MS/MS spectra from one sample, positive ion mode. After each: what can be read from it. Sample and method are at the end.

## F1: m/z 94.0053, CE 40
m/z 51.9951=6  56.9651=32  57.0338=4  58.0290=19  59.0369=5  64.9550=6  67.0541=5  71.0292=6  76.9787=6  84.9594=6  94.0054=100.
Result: Ion formula C2H5ClNO+; adduct and structure open. Observed at 0.9 min.

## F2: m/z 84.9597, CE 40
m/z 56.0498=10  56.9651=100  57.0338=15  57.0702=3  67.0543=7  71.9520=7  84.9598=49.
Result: Losses from the precursor: CO to 56.9651. Observed at 0.9 min.

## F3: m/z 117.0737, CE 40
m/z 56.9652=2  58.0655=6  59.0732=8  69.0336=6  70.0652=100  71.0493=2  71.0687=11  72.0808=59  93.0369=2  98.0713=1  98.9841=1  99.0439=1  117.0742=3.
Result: [M+H]+ of C5H9NO2, probably Proline, O=C(O)C1CCCN1. Likely class: Carboxylic acids and derivatives. What was isolated is the M+1 isotope of that ion. Confidence 0.85. The spectrum may be mixed. Observed at 0.9 min.

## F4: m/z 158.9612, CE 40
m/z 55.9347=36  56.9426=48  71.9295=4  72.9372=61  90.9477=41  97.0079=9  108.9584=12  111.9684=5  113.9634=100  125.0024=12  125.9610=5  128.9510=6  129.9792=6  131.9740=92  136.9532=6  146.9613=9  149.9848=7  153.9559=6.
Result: Reads as inorganic or metal-containing ion. Confidence 0.80. Observed at 0.9 min.

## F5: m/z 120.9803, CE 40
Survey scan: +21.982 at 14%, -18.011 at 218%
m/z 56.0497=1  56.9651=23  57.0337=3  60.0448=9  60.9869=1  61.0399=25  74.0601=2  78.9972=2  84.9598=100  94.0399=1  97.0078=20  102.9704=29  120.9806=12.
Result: Reads as inorganic or metal-containing ion. Confidence 0.80. Observed at 0.9 min.

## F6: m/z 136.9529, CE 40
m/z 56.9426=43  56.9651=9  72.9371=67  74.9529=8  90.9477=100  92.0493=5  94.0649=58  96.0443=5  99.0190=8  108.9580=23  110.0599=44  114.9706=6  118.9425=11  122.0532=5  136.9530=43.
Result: Likely iron adduct ion: FeCH5O4+. Confidence 0.97. The spectrum may be mixed. Observed at 0.9 min.

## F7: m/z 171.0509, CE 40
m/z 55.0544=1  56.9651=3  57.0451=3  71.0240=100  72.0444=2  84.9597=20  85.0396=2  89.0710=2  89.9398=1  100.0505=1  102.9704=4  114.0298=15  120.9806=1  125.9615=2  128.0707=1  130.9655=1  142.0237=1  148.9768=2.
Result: Likely formula C5H6N4O3 ([M+H]+, ion C5H7N4O3+). Confidence 0.86. Observed at 0.9 min.
Fragment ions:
  114.0298 C3H4N3O2+
  71.0240 C2H3N2O+

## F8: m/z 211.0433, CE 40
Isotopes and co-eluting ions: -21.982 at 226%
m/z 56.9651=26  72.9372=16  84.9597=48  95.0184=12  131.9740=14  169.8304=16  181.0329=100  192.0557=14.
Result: Reads as inorganic or metal-containing ion. Confidence 0.80. Observed at 0.9 min.

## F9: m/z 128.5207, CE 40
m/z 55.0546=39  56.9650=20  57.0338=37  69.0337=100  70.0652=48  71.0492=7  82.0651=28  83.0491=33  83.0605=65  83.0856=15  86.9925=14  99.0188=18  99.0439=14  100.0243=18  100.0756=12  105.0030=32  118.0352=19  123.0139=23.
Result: No annotation. The spectrum may be mixed. Observed at 0.9 min.

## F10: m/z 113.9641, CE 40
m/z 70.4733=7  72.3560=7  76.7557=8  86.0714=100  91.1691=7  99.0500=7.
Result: Likely iron adduct ion: FeC2H4NO+. A better scan would help confirm this. Confidence 0.95. The spectrum may be mixed. Observed at 1.0 min.

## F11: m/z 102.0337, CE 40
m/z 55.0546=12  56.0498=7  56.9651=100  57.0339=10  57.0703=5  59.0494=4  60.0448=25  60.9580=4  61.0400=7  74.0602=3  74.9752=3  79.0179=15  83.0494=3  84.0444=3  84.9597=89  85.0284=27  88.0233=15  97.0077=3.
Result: No annotation. The spectrum may be mixed. Observed at 1.0 min.

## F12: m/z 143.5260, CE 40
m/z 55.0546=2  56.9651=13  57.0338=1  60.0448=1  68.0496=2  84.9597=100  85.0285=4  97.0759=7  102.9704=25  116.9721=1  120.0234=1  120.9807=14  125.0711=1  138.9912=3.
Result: Reads as inorganic or metal-containing ion. Confidence 0.80. The spectrum may be mixed. Observed at 1.0 min.

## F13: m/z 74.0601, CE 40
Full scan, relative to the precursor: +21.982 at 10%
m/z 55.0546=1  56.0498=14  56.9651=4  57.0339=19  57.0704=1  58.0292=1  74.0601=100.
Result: Likely formula C3H7NO ([M+H]+, ion C3H8NO+). Confidence 0.97. Observed at 1.0 min.
Ranked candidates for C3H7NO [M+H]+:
  Propanamide, CCC(N)=O, p=10%
  Aminoacetone, CC(=O)CN, p=10%
  none of these, p=80%
Fragment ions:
  74.0601 C3H8NO+ (precursor)
  58.0292 C2H4NO+
  57.0339 C3H5O+
  56.0498 C3H6N+

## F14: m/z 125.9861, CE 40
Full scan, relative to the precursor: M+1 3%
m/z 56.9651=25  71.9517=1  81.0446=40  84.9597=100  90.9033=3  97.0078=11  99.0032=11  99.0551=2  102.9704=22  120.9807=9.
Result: Reads as inorganic or metal-containing ion. Confidence 0.80. Observed at 1.0 min.

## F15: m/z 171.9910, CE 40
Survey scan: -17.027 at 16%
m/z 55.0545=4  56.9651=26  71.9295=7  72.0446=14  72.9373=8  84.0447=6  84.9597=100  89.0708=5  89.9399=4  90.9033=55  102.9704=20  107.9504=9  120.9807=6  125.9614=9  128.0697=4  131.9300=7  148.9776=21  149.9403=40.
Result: Reads as inorganic or metal-containing ion. Confidence 0.80. Observed at 1.0 min.

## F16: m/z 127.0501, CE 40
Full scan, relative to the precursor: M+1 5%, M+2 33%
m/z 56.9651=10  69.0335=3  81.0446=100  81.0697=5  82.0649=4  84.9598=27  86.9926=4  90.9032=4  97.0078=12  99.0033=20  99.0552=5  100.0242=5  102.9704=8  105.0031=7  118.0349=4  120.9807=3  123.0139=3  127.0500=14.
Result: [M+H]+ of C5H6N2O2; best candidate, uncertain: 4-imidazoleacetic acid, O=C(O)Cc1cnc[nH]1. Confidence 0.58. Observed at 1.0 min.
Ranked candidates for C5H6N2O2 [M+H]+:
  4-imidazoleacetic acid, O=C(O)Cc1cnc[nH]1, p=58%
  none of these, p=42%
Fragment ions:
  127.0500 C5H7N2O2+ (precursor)
  99.0552 C4H7N2O+
  81.0446 C4H5N2+

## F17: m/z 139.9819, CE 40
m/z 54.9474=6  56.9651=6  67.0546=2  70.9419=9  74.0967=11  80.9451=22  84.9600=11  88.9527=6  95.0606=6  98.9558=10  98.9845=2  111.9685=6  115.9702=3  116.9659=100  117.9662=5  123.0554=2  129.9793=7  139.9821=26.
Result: Reads as inorganic or metal-containing ion. Confidence 0.80. The spectrum may be mixed. Observed at 1.0 min.

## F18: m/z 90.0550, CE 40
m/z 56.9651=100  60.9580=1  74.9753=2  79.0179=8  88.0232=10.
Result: Best ion formula, uncertain: C3H8NO2+. Some main peaks are unassigned, so the spectrum may be mixed. The spectrum may be mixed. Observed at 1.0 min.

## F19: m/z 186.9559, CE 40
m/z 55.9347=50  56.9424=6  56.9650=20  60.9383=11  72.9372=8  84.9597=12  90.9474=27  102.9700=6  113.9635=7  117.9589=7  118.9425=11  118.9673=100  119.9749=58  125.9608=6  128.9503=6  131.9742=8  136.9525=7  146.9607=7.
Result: Reads as inorganic or metal-containing ion. Confidence 0.80. The spectrum may be mixed. Observed at 1.0 min.

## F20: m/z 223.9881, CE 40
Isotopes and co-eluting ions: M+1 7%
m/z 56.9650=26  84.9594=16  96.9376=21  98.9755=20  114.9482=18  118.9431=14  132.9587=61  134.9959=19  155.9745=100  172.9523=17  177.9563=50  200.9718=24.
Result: Reads as inorganic or metal-containing ion. Confidence 0.65. Observed at 1.0 min.

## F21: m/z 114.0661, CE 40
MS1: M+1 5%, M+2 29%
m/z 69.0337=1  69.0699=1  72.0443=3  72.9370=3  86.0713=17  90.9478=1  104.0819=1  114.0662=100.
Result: [M+H]+ of C4H7N3O, probably Creatinine, CN1CC(=O)NC1=N. Confidence 0.72. Observed at 1.0 min.
Ranked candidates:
  Creatinine, CN1CC(=O)NC1=N as [M+H]+, p=72%
  Creatine, CN(CC(=O)O)C(=N)N as [M+H-H2O]+, p=7%
  none of these, p=21%
Fragment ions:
  114.0662 C4H8N3O+ (precursor)
  86.0713 C3H8N3+
  72.0443 C3H6NO+

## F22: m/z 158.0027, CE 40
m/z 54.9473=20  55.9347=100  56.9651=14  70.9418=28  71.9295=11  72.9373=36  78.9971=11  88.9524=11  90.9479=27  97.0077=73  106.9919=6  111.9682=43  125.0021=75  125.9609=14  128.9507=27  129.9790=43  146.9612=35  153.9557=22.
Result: Reads as inorganic or metal-containing ion. Confidence 0.80. The spectrum may be mixed. Observed at 1.0 min.

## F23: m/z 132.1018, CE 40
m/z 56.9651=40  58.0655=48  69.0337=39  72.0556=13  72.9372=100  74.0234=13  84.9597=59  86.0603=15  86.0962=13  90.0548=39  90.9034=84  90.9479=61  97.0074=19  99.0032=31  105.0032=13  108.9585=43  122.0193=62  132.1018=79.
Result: Best ion formula, uncertain: C6H14NO2+. Some main peaks are unassigned, so the spectrum may be mixed. The spectrum may be mixed. Observed at 1.0 min.

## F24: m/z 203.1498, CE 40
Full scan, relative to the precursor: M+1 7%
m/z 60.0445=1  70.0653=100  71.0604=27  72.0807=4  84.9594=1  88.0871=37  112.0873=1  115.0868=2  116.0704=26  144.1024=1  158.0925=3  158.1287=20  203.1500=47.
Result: [M+H]+ of C8H18N4O2; best candidate, uncertain: Symmetric dimethylarginine, CN=C(NC)NCCCC(N)C(=O)O. Confidence 0.52. Observed at 1.0 min.
Ranked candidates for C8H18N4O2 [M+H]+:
  Symmetric dimethylarginine, CN=C(NC)NCCCC(N)C(=O)O, p=52%
  N,N-dimethylarginine, [H]N=C(NCCCC(N)C(=O)O)N(C)C, p=12%
  none of these, p=36%
Fragment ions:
  203.1500 C8H19N4O2+ (precursor)
  158.1287 C7H16N3O+
  116.0704 C5H10NO2+
  88.0871 C3H10N3+
  72.0807 C4H10N+
  71.0604 C3H7N2+
  70.0653 C4H8N+

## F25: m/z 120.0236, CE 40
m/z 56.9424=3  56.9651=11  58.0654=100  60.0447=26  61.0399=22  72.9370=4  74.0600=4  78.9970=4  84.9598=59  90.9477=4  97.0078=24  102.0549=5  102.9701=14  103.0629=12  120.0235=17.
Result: Reads as inorganic or metal-containing ion. A better scan would help confirm this. Confidence 0.78. The spectrum may be mixed. Observed at 1.1 min.

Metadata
Organism: Canis lupus familiaris
Acquired on: Thermo Q Exactive Orbitrap
Material: serum
This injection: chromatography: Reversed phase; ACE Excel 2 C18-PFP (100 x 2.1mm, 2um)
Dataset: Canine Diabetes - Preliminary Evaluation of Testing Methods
